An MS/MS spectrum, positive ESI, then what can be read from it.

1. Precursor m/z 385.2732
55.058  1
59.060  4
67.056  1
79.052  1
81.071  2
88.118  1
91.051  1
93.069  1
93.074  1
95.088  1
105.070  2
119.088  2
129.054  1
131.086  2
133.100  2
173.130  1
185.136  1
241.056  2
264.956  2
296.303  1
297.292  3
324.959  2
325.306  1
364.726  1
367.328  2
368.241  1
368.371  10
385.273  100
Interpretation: Ion formula probably C25H37O3+. Elutes at 5.1 min.

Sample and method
Method: QTOF positive mode
Run type: pooled QC
Dataset: Metabolomics Workbench ST000683 - GNPS - Untargeted Lipidomics for hepatic lipid profile wild type versus knockout
Tags: Metabolomics Workbench, ST000683, MS analysis
Accession: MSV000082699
